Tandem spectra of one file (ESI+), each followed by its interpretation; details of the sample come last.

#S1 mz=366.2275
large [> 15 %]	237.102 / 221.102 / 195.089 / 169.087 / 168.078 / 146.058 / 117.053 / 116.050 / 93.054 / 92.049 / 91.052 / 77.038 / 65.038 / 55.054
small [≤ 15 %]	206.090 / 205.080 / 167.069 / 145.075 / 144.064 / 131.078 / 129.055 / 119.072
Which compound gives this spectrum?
Small ions: 117.053 C5H9O3+, 116.050 C8H6N+, 55.054 C4H7+. Observed at 1.8 min.

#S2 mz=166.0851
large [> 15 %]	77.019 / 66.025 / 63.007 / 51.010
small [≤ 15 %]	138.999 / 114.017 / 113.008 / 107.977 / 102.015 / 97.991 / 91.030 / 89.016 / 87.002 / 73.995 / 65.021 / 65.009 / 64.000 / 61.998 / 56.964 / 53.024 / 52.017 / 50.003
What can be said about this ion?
C9H12NO2+; most likely C9H11NO2 as [M+H]+. No structure assigned. Observed at 1.5 min.
Peak assignments: 50.003 = C3N+; 52.017 = C3H2N+
Candidates for C9H11NO2 [M+H]+, with the chance of each: 4-(Dimethylamino)benzoic acid, CN(C)c1ccc(C(=O)O)cc1 16%; Phenylalanine, NC(Cc1ccccc1)C(=O)O 11%; Methyl 2-(methylamino)benzoate, CNc1ccccc1C(=O)OC 3%; none of these 70%

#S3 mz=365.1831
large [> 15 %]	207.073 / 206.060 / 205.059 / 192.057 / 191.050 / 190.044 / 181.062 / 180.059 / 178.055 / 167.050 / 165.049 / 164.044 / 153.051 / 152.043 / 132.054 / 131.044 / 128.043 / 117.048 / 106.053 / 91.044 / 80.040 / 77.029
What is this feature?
Ion formula probably C22H25N2O3+. A better scan would help confirm this. Some main peaks are unassigned, so the spectrum may be mixed. Observed at 1.6 min.

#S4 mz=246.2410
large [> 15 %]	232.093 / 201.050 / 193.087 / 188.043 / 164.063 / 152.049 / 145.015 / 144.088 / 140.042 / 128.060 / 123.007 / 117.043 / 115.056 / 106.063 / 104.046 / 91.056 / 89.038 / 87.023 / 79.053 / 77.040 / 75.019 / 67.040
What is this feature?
The ion is C14H32NO2+. A better scan would help confirm this. Some main peaks are unassigned, so the spectrum may be mixed. Observed at 1.6 min.

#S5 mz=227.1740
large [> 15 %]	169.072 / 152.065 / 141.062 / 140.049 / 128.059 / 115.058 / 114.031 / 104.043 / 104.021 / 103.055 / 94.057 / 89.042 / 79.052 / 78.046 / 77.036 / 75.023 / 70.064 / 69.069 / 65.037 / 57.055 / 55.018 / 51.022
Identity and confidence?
Ion formula probably C12H23N2O2+. A better scan would help confirm this. Some main peaks are unassigned, so the spectrum may be mixed. Observed at 1.4 min.

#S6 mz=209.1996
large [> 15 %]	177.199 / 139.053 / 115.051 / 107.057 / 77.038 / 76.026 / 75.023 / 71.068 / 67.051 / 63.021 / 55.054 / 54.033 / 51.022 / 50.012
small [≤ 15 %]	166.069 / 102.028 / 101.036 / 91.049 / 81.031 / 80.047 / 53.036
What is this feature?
The ion is C13H25N2+. A better scan would help confirm this. Observed at 1.5 min.
Peak assignments: 51.022 = C4H3+; 54.033 = C3H4N+; 55.054 = C4H7+; 77.038 = C6H5+
Candidates for C13H24N2 [M+H]+, with the chance of each: N,N'-dicyclohexylmethanimidamide, C(=NC1CCCCC1)NC1CCCCC1 11%; none of these 89%

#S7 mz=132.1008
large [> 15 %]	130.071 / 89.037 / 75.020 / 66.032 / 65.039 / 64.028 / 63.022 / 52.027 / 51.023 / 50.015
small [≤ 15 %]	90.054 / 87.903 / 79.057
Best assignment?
C6H14NO2+; most likely C6H13NO2 as [M+H]+. No structure assigned. Observed at 1.6 min.
Peak assignments: 51.023 = C4H3+; 63.022 = C5H3+; 65.039 = C5H5+; 66.032 = C4H4N+

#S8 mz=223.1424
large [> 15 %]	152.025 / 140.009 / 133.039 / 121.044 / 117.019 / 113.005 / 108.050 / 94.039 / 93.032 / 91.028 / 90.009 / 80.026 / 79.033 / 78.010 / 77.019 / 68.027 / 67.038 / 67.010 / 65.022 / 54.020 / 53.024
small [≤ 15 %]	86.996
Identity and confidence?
Ion formula probably C12H19N2O2+. A better scan would help confirm this. Some main peaks are unassigned, so the spectrum may be mixed. Observed at 1.6 min.

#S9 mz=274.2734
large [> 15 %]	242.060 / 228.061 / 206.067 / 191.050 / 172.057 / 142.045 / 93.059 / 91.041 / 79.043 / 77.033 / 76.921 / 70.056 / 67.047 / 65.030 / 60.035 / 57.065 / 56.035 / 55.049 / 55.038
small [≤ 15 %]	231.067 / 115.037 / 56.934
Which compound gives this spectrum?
Ion formula probably C16H36NO2+. A better scan would help confirm this. Some main peaks are unassigned, so the spectrum may be mixed. Observed at 1.9 min.

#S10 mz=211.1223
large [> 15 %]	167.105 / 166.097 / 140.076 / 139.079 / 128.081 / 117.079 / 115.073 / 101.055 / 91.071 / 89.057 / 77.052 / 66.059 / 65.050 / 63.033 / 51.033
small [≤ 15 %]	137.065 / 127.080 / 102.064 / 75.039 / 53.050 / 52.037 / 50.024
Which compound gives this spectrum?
The ion is C14H15N2+. A better scan would help confirm this. Some main peaks are unassigned, so the spectrum may be mixed. Observed at 1.8 min.

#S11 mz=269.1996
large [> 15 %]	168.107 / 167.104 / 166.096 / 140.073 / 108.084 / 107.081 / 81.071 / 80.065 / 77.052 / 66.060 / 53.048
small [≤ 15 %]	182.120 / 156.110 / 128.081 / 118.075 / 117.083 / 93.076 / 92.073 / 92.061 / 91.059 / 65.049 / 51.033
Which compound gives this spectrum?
The ion is C18H25N2+. A better scan would help confirm this. Some main peaks are unassigned, so the spectrum may be mixed. Observed at 1.8 min.

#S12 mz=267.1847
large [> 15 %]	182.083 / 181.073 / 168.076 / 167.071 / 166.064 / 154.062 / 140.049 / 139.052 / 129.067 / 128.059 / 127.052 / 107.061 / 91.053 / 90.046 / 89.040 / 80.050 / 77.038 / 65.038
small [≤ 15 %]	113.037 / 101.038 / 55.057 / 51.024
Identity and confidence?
Likely calcium adduct ion: CaC14H29NO+. Observed at 1.8 min.

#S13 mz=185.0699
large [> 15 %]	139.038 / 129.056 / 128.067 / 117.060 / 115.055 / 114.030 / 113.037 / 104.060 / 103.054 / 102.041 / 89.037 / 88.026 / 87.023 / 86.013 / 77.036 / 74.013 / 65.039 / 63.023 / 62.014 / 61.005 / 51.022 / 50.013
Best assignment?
C11H9N2O+; most likely C11H8N2O as [M+H]+. No structure assigned. Observed at 1.5 min.
Peak assignments: 51.022 = C4H3+; 63.023 = C5H3+; 65.039 = C5H5+; 103.054 = C8H7+; 113.037 = C9H5+; 115.055 = C9H7+

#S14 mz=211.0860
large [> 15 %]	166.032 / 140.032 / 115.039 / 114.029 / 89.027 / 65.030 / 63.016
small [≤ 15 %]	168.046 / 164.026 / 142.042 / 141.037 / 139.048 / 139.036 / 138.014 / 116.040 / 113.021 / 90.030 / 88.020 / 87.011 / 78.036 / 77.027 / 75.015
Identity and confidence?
Ion formula probably C13H11N2O+. A better scan would help confirm this. Some main peaks are unassigned, so the spectrum may be mixed. Observed at 1.9 min.

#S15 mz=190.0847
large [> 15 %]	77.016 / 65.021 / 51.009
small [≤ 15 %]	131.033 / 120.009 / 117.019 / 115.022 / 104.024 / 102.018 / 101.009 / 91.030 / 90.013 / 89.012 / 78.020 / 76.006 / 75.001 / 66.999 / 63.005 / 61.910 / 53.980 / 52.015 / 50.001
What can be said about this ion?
Ion formula probably C11H12NO2+. A better scan would help confirm this. Some main peaks are unassigned, so the spectrum may be mixed. Observed at 1.6 min.

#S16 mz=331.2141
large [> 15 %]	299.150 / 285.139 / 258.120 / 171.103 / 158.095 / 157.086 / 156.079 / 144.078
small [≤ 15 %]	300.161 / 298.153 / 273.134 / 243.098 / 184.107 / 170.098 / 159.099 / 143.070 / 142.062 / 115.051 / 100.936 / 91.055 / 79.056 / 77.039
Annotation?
[M]+ of C23H27N2; best candidate, uncertain: CN1C(=CC2=[N+](C)c3ccccc3C2(C)C)C(C)(C)c2ccccc21. Observed at 1.7 min.

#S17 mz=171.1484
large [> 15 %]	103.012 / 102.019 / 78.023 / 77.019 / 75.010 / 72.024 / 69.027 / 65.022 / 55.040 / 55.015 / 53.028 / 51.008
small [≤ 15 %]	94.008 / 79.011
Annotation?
The ion is C9H19N2O+. A better scan would help confirm this. Some main peaks are unassigned, so the spectrum may be mixed. Observed at 1.5 min.

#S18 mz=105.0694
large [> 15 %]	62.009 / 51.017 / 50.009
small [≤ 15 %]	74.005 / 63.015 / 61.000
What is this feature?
The ion is C8H9+. Some main peaks are unassigned, so the spectrum may be mixed. Observed at 1.4 min.

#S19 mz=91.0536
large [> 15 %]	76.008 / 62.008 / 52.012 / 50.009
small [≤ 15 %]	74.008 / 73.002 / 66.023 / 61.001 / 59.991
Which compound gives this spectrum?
Ion formula probably C7H7+. A better scan would help confirm this. Some main peaks are unassigned, so the spectrum may be mixed. Observed at 1.8 min.

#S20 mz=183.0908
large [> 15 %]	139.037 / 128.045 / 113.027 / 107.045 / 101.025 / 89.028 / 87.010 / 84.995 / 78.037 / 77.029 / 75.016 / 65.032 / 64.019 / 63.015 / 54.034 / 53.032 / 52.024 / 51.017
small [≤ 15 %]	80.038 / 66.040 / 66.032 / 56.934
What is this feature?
The ion is C12H11N2+. A better scan would help confirm this. Some main peaks are unassigned, so the spectrum may be mixed. Observed at 1.7 min.

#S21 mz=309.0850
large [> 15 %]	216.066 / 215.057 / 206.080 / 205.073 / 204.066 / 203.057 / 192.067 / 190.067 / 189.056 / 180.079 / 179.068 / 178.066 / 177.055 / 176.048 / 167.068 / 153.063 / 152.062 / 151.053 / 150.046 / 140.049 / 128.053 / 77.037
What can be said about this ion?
C17H13N2O4+; most likely C17H12N2O4 as [M+H]+. No structure assigned. Observed at 1.6 min.
Peak assignments: 77.037 = C6H5+; 140.049 = C10H6N+; 151.053 = C12H7+; 177.055 = C10H9O3+; 178.066 = C13H8N+; 180.079 = C13H10N+; 204.066 = C11H10NO3+; 216.066 = C12H10NO3+
Candidates for C17H12N2O4 [M+H]+, with the chance of each: Flazin, O=C(O)c1cc2c([nH]c3ccccc32)c(-c2ccc(CO)o2)n1 36%; O=C(O)C(=Cc1c[nH]c2ncccc12)c1ccc2c(c1)OCO2 4%; none of these 60%

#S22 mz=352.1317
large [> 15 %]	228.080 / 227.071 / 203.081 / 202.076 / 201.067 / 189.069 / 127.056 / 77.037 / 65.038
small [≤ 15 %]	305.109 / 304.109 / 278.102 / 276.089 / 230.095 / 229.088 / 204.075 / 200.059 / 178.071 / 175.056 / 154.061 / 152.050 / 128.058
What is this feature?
Reads as metal adduct ion. Observed at 1.7 min.

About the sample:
Species: Antarctic bacteria
MS platform: Agilent QTOF
Run details: medium: M2
Project: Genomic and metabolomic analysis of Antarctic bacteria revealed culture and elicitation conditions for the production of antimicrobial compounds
